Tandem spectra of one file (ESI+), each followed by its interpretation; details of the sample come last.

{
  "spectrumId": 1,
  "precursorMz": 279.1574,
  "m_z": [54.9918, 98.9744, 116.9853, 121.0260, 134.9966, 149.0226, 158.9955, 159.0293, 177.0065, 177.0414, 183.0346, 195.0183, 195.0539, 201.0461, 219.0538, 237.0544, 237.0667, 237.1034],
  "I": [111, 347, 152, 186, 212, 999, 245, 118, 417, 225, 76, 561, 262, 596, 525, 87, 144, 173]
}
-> Ion formula C16H23O4+; adduct and structure open. This scan alone may not settle the call. Some main peaks are unassigned, so the spectrum may be mixed. Observed at 213 s.

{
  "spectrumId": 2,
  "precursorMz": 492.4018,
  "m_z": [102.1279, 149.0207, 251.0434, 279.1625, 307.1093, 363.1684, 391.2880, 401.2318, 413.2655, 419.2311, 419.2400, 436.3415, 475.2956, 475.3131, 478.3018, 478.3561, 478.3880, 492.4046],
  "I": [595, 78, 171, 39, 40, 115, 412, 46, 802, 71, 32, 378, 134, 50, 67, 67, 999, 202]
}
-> Best ion formula, uncertain: C30H54NO4+. This scan alone may not settle the call. (p = 0.78). Observed at 214 s.
Peak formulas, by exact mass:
- m/z 102.1279 C6H16N+
- m/z 436.3415 C26H46NO4+ (C4H8 lost)
- m/z 478.3880 C29H52NO4+ (CH2 lost)
- m/z 492.4046 C30H54NO4+ precursor

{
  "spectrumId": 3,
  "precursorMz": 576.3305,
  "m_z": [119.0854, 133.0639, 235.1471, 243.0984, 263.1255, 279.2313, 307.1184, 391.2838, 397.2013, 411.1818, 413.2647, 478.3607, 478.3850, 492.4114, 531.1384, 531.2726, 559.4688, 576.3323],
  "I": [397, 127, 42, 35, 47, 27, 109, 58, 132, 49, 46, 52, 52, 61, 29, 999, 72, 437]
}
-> Losses from the precursor: C2H7N to 531.2726. Small ions: 119.0854 C9H11+. Observed at 214 s.

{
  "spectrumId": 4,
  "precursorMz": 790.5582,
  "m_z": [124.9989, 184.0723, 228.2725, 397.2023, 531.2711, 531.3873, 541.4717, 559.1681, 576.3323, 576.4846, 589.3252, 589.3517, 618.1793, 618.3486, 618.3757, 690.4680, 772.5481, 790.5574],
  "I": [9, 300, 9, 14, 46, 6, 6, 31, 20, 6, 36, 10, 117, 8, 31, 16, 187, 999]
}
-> C42H81NO10P+; most likely C42H80NO10P as [M+H]+. No structure assigned. Class: Glycerophospholipids. (p = 0.75). Observed at 215 s.
Peak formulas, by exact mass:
- m/z 184.0723 C5H15NO4P+
- m/z 397.2023 C24H29O5+
- m/z 576.3323 C28H51NO9P+
- m/z 618.3757 C31H57NO9P+ (C11H24O lost)
- m/z 690.4680 C36H69NO9P+ (C6H12O lost)
- m/z 772.5481 C42H79NO9P+ (H2O lost)
- m/z 790.5574 C42H81NO10P+ precursor

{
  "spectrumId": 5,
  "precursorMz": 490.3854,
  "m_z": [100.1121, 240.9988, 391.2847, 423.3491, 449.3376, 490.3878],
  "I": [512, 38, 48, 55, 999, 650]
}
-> Best ion formula, uncertain: C30H52NO4+. This scan alone may not settle the call. Observed at 222 s.

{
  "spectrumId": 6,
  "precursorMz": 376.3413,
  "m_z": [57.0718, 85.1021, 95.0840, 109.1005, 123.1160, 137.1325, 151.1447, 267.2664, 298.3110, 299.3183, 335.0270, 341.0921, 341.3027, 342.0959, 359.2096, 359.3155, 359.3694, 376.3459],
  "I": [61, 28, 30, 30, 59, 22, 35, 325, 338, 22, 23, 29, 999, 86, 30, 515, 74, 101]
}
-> Ion formula C21H46NO4+; adduct and structure open. Another ion of the same compound would help confirm this. Observed at 223 s.

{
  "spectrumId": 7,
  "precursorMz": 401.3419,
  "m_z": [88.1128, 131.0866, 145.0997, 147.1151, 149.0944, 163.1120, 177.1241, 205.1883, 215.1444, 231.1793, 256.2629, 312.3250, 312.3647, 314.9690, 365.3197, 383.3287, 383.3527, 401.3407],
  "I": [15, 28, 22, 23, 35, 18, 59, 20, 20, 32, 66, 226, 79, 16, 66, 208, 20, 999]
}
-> C27H45O2+; most likely C27H44O2 as [M+H]+. No structure assigned. Observed at 226 s.

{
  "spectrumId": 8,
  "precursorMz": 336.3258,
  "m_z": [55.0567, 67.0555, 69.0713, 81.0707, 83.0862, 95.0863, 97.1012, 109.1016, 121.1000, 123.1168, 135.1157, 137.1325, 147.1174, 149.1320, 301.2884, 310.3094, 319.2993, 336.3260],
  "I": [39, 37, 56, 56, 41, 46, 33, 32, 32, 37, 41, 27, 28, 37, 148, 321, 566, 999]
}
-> Ion formula C22H42NO+; adduct and structure open. This scan alone may not settle the call. (p = 0.97). Observed at 231 s.
Peak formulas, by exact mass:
- m/z 81.0707 C6H9+
- m/z 83.0862 C6H11+
- m/z 95.0863 C7H11+
- m/z 97.1012 C7H13+
- m/z 109.1016 C8H13+
- m/z 123.1168 C9H15+
- m/z 137.1325 C10H17+ (C12H25NO lost)
- m/z 147.1174 C11H15+ (C11H27NO lost)
- m/z 149.1320 C11H17+ (C11H25NO lost)
- m/z 301.2884 C22H37+ (H2O + NH3 lost)
- m/z 310.3094 C20H40NO+ (C2H2 lost)
- m/z 319.2993 C22H39O+ (NH3 lost)
- m/z 336.3260 C22H42NO+ precursor

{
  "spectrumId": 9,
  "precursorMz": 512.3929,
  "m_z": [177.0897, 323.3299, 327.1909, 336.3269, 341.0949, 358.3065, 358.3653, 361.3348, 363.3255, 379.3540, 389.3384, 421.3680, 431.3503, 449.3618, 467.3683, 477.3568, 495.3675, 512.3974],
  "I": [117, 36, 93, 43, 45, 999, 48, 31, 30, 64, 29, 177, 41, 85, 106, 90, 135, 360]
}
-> Best ion formula, uncertain: C29H54NO6+. This scan alone may not settle the call. (p = 0.79). Observed at 232 s.
Peak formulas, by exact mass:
- m/z 336.3269 C22H42NO+ (C7H12O5 lost)
- m/z 421.3680 C27H49O3+ (C2H5NO3 lost)
- m/z 431.3503 C28H47O3+ (CH7NO3 lost)
- m/z 449.3618 C28H49O4+ (CH5NO2 lost)
- m/z 477.3568 C29H49O5+ (H2O + NH3 lost)
- m/z 495.3675 C29H51O6+ (NH3 lost)
- m/z 512.3974 C29H54NO6+ precursor

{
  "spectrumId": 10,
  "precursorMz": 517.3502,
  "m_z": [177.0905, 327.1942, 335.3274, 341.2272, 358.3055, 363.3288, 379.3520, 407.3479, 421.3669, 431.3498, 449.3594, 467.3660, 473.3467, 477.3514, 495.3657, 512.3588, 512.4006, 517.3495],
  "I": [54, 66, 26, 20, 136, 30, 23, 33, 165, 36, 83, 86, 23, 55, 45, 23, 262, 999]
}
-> Best ion formula, uncertain: C29H50NaO6+. Another ion of the same compound would help confirm this. Observed at 232 s.

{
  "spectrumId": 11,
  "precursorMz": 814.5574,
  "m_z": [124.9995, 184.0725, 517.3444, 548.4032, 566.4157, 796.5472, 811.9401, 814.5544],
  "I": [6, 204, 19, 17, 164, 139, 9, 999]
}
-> C44H81NO10P+; most likely C44H80NO10P as [M+H]+. No structure assigned. Class: Glycerophospholipids. (p = 0.81). Observed at 233 s.
Peak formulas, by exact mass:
- m/z 184.0725 C5H15NO4P+
- m/z 566.4157 C29H61NO7P+
- m/z 796.5472 C44H79NO9P+ (H2O lost)
- m/z 814.5544 C44H81NO10P+ precursor

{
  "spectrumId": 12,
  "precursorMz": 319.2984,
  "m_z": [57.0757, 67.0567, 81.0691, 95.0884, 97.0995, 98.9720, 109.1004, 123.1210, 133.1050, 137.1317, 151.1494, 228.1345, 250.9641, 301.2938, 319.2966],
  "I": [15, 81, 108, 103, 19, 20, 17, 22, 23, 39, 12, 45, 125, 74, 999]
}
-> Small ions: 137.1317 C10H17+, 109.1004 C8H13+, 81.0691 C6H9+. Observed at 233 s.

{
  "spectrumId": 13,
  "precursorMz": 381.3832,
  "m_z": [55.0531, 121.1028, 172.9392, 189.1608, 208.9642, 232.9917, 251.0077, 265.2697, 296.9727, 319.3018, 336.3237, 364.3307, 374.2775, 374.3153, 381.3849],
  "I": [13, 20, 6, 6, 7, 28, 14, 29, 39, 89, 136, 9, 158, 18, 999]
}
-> Best ion formula, uncertain: C24H49N2O+. Observed at 234 s.

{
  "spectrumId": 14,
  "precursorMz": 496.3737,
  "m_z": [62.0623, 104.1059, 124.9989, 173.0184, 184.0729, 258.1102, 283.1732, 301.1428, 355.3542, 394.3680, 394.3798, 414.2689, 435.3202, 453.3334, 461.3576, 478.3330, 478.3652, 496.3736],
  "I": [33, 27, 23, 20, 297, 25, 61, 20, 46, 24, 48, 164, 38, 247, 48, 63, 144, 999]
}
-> Best ion formula, uncertain: C25H55NO6P+. This scan alone may not settle the call. (p = 0.86). Observed at 235 s.
Peak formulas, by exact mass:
- m/z 124.9989 C2H6O4P+
- m/z 184.0729 C5H15NO4P+
- m/z 258.1102 C8H21NO6P+
- m/z 394.3680 C25H48NO2+ (H7O4P lost)
- m/z 453.3334 C23H50O6P+ (C2H5N lost)
- m/z 478.3652 C25H53NO5P+ (H2O lost)
- m/z 496.3736 C25H55NO6P+ precursor

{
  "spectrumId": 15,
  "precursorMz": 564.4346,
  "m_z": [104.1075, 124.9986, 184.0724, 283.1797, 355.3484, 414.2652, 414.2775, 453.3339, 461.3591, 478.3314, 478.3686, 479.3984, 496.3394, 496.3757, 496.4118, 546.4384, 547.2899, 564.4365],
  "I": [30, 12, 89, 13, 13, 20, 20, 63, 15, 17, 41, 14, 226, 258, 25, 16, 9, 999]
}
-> C30H63NO6P+; most likely C30H62NO6P as [M+H]+. No structure assigned. (p = 0.70). Observed at 235 s.
Peak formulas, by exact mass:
- m/z 104.1075 C5H14NO+
- m/z 184.0724 C5H15NO4P+
- m/z 453.3339 C23H50O6P+ (C7H13N lost)
- m/z 478.3314 C24H49NO6P+ (C6H14 lost)
- m/z 478.3686 C25H53NO5P+ (C5H10O lost)
- m/z 496.3757 C25H55NO6P+ (C5H8 lost)
- m/z 496.4118 C26H59NO5P+ (C4H4O lost)
- m/z 564.4365 C30H63NO6P+ precursor
Possible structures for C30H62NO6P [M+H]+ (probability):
- 0.15 CCCCCCCCC=CCCCCCCCCCCCOCC(COP(=O)([O-])OCC[N+](C)(C)C)OC
- 0.85 something else

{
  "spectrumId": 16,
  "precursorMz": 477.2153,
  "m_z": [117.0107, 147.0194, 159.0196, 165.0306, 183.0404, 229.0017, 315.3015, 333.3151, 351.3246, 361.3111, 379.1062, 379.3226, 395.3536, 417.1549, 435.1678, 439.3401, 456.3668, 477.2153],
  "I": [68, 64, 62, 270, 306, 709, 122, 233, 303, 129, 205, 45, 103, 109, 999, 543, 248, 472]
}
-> Best ion formula, uncertain: C22H39O7P2+. (p = 0.70). Observed at 239 s.
Peak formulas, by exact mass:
- m/z 165.0306 C5H10O4P+
- m/z 229.0017 C5H11O6P2+
- m/z 379.1062 C15H25O7P2+ (C7H14 lost)
- m/z 435.1678 C19H33O7P2+ (C3H6 lost)
- m/z 477.2153 C22H39O7P2+ precursor

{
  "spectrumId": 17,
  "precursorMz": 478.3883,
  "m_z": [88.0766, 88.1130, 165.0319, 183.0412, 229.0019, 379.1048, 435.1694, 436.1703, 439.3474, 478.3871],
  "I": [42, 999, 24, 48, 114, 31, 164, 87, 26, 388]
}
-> Small ions: 88.1130 C5H14N+. Ranked ion formulas (unconfirmed): C29H52NO4+ (score 0.39, explains 36%). Observed at 240 s.

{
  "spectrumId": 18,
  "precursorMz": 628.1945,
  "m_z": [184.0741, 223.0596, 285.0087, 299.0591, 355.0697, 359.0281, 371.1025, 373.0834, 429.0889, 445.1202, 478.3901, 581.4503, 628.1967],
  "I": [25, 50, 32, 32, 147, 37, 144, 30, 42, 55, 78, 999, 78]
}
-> Reads as siloxane background ion. This scan alone may not settle the call. (p = 0.93). Observed at 240 s.

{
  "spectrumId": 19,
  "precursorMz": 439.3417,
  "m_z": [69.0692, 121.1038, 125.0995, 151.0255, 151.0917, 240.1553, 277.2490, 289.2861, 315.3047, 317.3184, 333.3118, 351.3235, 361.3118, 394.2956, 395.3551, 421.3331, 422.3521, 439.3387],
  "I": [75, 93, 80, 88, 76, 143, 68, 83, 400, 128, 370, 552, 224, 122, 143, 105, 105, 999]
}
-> Losses from the precursor: H2O to 421.3331. Small ions: 69.0692 C5H9+. Observed at 241 s.

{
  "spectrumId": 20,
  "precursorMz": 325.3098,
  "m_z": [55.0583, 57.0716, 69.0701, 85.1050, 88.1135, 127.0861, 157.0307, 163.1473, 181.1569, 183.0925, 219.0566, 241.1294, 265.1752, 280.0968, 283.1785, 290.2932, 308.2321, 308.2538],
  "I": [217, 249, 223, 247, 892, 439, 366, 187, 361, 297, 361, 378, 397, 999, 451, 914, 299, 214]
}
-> Best ion formula, uncertain: C21H41O2+. Observed at 244 s.

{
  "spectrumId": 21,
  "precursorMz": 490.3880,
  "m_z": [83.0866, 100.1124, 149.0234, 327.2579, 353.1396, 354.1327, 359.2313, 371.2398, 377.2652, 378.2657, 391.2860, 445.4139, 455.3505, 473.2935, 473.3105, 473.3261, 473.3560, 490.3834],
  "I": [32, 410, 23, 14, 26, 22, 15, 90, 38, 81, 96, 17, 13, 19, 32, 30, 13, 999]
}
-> Ranked ion formulas (unconfirmed): C30H52NO4+ (score 0.59, explains 43%). Top candidate: [M+H]+ of C30H51NO4. Assuming C30H52NO4+: peaks explained: 391.2860 C24H39O4+, 378.2657 C22H36NO4+, 149.0234 C8H5O3+, 100.1124 C6H14N+. Observed at 249 s.

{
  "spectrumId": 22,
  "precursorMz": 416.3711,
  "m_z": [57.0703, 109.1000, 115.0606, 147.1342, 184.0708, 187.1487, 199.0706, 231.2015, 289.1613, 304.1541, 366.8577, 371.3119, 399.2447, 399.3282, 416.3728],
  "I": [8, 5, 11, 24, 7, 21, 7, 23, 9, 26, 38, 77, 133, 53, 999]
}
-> Best ion formula, uncertain: C24H50NO4+. This scan alone may not settle the call. Observed at 251 s.

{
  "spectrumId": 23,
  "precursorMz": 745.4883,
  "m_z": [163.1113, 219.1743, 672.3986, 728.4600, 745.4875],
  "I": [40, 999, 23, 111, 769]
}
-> Tentatively CC(C)(C)c1cc(Cn2c(=O)n(Cc3cc(C(C)(C)C)c(O)c(C(C)(C)C)c3)c(=O)n(Cc3cc(C(C)(C)C)c(O)c(C(C)(C)C)c3)c2=O)ccc1O (C44H61N3O6, [M+NH4]+). Class: Benzene and substituted derivatives. (p = 0.67). Observed at 253 s.
Peak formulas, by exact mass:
- m/z 219.1743 C15H23O+
- m/z 728.4600 C44H62N3O6+ (NH3 lost)
- m/z 745.4875 C44H65N4O6+ precursor
Possible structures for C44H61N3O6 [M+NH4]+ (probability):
- 0.67 CC(C)(C)c1cc(Cn2c(=O)n(Cc3cc(C(C)(C)C)c(O)c(C(C)(C)C)c3)c(=O)n(Cc3cc(C(C)(C)C)c(O)c(C(C)(C)C)c3)c2=O)ccc1O
- 0.33 something else

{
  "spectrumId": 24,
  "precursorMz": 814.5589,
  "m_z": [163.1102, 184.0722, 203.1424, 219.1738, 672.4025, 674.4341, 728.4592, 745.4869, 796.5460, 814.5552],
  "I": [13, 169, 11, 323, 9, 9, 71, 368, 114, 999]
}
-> C44H81NO10P+; most likely C44H80NO10P as [M+H]+. No structure assigned. Class: Glycerophospholipids. This scan alone may not settle the call. (p = 0.78). Observed at 253 s.
Peak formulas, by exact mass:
- m/z 184.0722 C9H12O4+•
- m/z 219.1738 C15H23O+
- m/z 728.4592 C39H69O10P+•
- m/z 745.4869 C39H72NO10P+•
- m/z 796.5460 C44H79NO9P+ (H2O lost)
- m/z 814.5552 C44H81NO10P+ precursor

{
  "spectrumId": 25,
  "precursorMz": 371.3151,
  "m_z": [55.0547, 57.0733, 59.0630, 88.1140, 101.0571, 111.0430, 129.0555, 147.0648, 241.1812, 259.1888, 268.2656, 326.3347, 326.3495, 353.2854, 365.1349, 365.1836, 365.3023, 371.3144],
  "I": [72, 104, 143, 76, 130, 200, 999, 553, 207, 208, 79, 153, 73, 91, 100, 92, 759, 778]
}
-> Ion formula C22H43O4+; adduct and structure open. Observed at 254 s.

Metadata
Organism: Mus musculus
Preparation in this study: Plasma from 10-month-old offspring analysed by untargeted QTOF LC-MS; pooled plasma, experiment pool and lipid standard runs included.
This injection: time: 10 months; material: plasma; treatment: maternal control diet, no BPA
Study: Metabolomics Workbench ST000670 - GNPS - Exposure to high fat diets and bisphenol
